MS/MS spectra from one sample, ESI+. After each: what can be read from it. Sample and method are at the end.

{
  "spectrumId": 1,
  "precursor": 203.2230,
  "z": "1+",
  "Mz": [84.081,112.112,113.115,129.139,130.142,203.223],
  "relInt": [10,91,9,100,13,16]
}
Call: Likely Spermine, NCCCNCCCCNCCCN (C10H26N4, [M+H]+). tR 9.6 min.

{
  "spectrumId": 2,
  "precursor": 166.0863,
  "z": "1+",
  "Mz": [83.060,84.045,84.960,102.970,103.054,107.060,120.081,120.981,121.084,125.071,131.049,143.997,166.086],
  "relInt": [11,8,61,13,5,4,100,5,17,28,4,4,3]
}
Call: [M+H]+ of C9H11NO2; best candidate, uncertain: Phenylalanine, NC(Cc1ccccc1)C(=O)O. Some main peaks are unassigned, so the spectrum may be mixed. tR 9.8 min.

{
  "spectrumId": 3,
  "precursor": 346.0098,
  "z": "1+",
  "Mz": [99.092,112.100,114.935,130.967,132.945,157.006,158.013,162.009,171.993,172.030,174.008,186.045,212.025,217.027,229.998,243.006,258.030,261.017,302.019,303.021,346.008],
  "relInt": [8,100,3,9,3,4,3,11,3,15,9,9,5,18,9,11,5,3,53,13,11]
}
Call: Losses from the precursor: CO2 to 302.019. By mass alone: 99.092 C5H11N2+. tR 6.3 min.

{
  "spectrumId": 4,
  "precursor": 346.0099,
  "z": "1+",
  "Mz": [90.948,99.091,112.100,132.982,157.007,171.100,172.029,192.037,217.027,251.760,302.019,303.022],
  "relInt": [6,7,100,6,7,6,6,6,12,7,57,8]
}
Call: Losses from the precursor: CO2 to 302.019. By mass alone: 99.091 C5H11N2+. tR 7.3 min.

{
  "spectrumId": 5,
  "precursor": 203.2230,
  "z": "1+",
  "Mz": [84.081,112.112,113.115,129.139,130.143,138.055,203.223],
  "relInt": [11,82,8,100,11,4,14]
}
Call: Likely Spermine, NCCCNCCCCNCCCN (C10H26N4, [M+H]+). Class: Organonitrogen compounds. tR 8.8 min.
Ranked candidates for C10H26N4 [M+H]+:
  0.83 Spermine, NCCCNCCCCNCCCN
  0.17 other
Peak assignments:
  84.081: C5H10N+
  129.139: C7H17N2+ (*CCCCNCCCN)
  203.223: C10H27N4+ (precursor)

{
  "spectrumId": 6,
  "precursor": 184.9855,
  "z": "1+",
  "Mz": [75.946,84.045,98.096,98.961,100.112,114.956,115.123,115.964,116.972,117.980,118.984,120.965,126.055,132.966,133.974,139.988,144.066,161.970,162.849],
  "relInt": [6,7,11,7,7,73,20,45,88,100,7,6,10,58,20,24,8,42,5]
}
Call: Likely inorganic or metal-containing ion. tR 5.6 min.

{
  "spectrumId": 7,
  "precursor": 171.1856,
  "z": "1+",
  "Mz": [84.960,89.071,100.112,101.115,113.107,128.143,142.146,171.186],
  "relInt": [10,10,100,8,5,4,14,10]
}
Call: C10H23N2+; most likely C10H22N2 as [M+H]+. No structure assigned. tR 7.3 min.
Ranked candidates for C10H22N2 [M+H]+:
  0.12 N,N,N',N'-tetraethylethene-1,2-diamine, CCN(C=CN(CC)CC)CC
  0.88 other
Peak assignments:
  100.112: C6H14N+
  113.107: C6H13N2+
  128.143: C8H18N+
  171.186: C10H23N2+ (precursor)

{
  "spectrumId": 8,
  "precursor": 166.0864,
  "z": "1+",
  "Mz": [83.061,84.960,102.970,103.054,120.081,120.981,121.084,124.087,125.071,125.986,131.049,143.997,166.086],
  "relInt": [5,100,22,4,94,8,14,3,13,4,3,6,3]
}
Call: Ion formula C9H12NO2+; adduct and structure open. Some main peaks are unassigned, so the spectrum may be mixed. tR 9.3 min.

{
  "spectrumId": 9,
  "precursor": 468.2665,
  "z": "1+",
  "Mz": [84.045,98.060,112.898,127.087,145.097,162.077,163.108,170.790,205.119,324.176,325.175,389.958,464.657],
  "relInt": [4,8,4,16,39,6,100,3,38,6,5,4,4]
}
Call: Likely Tobramycin, NCC1OC(OC2C(N)CC(N)C(OC3OC(CO)C(O)C(N)C3O)C2O)C(N)CC1O (C18H37N5O9, [M+H]+). Class: Organooxygen compounds. tR 9.9 min.
Ranked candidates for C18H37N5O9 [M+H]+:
  0.88 Tobramycin, NCC1OC(OC2C(N)CC(N)C(OC3OC(CO)C(O)C(N)C3O)C2O)C(N)CC1O
  0.12 other
Peak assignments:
  98.060: C5H8NO+
  127.087: C6H11N2O+
  145.097: C6H13N2O2+ (*C1OC(CN)C(O)CC1N)
  163.108: C6H15N2O3+ (*OC1OC(CN)C(O)CC1N)
  205.119: C8H17N2O4+
  324.176: C12H26N3O7+ (*OC1C(N)CC(N)C(OC2OC(CO)C(O)C(N)C2O)C1O)
  325.175: C16H25N2O5+

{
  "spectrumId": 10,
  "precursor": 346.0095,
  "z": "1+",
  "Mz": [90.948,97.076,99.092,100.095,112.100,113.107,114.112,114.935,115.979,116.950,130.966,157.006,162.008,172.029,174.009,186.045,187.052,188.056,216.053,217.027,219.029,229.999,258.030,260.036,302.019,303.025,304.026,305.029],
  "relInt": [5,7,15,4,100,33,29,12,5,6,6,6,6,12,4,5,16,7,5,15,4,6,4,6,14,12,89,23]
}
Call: Losses from the precursor: CO2 to 302.019. By mass alone: 113.107 C6H13N2+, 99.092 C5H11N2+, 97.076 C5H9N2+. tR 5.8 min.

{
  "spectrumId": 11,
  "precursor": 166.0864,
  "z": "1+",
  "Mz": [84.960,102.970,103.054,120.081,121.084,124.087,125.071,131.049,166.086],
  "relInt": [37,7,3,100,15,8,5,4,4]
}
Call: Tentatively Phenylalanine, NC(Cc1ccccc1)C(=O)O or a related isomer (C9H11NO2, [M+H]+). Class: Carboxylic acids and derivatives. tR 6.7 min.
Ranked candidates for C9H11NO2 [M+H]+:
  0.44 Phenylalanine, NC(Cc1ccccc1)C(=O)O
  0.56 other
Peak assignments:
  120.081: C8H10N+
  166.086: C9H12NO2+ (precursor)

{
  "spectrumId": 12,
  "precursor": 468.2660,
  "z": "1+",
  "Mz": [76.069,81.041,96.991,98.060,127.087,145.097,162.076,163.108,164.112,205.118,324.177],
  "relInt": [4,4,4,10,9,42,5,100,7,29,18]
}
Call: Likely Tobramycin, NCC1OC(OC2C(N)CC(N)C(OC3OC(CO)C(O)C(N)C3O)C2O)C(N)CC1O (C18H37N5O9, [M+H]+). Class: Organooxygen compounds. tR 9.6 min.
Ranked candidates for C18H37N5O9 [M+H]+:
  0.88 Tobramycin, NCC1OC(OC2C(N)CC(N)C(OC3OC(CO)C(O)C(N)C3O)C2O)C(N)CC1O
  0.12 other
Peak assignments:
  96.991: C4HO3+
  98.060: C5H8NO+
  127.087: C6H11N2O+
  145.097: C6H13N2O2+ (*C1OC(CN)C(O)CC1N)
  162.076: C6H12NO4+ (*C1OC(CO)C(O)C(N)C1O)
  163.108: C6H15N2O3+ (*OC1OC(CN)C(O)CC1N)
  205.118: C8H17N2O4+
  324.177: C12H26N3O7+ (*OC1C(N)CC(N)C(OC2OC(CO)C(O)C(N)C2O)C1O)

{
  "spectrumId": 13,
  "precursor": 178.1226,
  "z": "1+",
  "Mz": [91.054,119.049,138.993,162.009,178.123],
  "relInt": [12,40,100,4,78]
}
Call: Ion formula probably C11H16NO+. tR 4.5 min.

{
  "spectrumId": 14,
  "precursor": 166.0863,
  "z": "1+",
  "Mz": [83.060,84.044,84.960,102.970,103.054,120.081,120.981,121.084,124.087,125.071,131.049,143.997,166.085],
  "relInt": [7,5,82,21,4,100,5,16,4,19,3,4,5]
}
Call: [M+H]+ of C9H11NO2; best candidate, uncertain: Phenylalanine, NC(Cc1ccccc1)C(=O)O. Some main peaks are unassigned, so the spectrum may be mixed. tR 9.5 min.

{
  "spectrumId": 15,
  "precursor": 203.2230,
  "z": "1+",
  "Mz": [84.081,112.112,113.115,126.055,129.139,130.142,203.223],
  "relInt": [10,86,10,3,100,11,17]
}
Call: Likely Spermine, NCCCNCCCCNCCCN (C10H26N4, [M+H]+). Class: Organonitrogen compounds. tR 9.3 min.
Ranked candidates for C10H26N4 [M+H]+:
  0.83 Spermine, NCCCNCCCCNCCCN
  0.17 other
Peak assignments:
  84.081: C5H10N+
  129.139: C7H17N2+ (*CCCCNCCCN)
  203.223: C10H27N4+ (precursor)

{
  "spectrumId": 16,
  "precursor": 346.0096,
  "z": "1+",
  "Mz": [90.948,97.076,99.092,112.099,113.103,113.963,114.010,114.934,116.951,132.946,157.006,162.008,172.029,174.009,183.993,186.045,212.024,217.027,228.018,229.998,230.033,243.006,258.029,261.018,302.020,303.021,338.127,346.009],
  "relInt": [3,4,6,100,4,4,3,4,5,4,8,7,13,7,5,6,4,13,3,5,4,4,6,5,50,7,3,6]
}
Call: Losses from the precursor: CO2 to 302.020. By mass alone: 99.092 C5H11N2+. tR 6.6 min.

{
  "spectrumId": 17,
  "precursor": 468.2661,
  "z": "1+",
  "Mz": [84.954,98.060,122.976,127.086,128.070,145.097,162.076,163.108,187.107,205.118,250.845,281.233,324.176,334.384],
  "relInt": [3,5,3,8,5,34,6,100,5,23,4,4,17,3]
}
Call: Likely Tobramycin, NCC1OC(OC2C(N)CC(N)C(OC3OC(CO)C(O)C(N)C3O)C2O)C(N)CC1O (C18H37N5O9, [M+H]+). Class: Organooxygen compounds. tR 9.1 min.
Ranked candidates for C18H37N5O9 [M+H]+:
  0.88 Tobramycin, NCC1OC(OC2C(N)CC(N)C(OC3OC(CO)C(O)C(N)C3O)C2O)C(N)CC1O
  0.12 other
Peak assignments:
  98.060: C5H8NO+
  127.086: C6H11N2O+
  128.070: C6H10NO2+
  145.097: C6H13N2O2+ (*C1OC(CN)C(O)CC1N)
  163.108: C6H15N2O3+ (*OC1OC(CN)C(O)CC1N)
  187.107: C8H15N2O3+
  205.118: C8H17N2O4+
  324.176: C12H26N3O7+ (*OC1C(N)CC(N)C(OC2OC(CO)C(O)C(N)C2O)C1O)

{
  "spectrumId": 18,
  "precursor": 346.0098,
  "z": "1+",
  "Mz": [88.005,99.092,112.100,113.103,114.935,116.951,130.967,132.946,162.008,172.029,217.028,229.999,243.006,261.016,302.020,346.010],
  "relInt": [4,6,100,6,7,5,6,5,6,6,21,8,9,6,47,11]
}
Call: Losses from the precursor: CO2 to 302.020. By mass alone: 99.092 C5H11N2+. tR 6.8 min.

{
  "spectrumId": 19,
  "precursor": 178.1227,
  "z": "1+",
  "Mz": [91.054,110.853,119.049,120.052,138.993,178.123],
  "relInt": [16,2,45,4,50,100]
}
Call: Ion formula probably C11H16NO+. tR 4.7 min.
Ranked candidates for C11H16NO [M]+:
  0.23 [(E)-2-(4-hydroxyphenyl)ethenyl]-trimethylazanium, C[N+](C)(C)C=Cc1ccc(O)cc1
  0.77 other
Peak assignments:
  91.054: C7H7+
  119.049: C8H7O+
  178.123: C11H16NO+ (precursor)

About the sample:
Acquired on: Q Exactive
Sample: run type: blank; method: HILIC positive DDA Q Exactive
Data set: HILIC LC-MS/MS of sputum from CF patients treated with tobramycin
Keywords: Cystic fibrosis, HILIC, Sputum
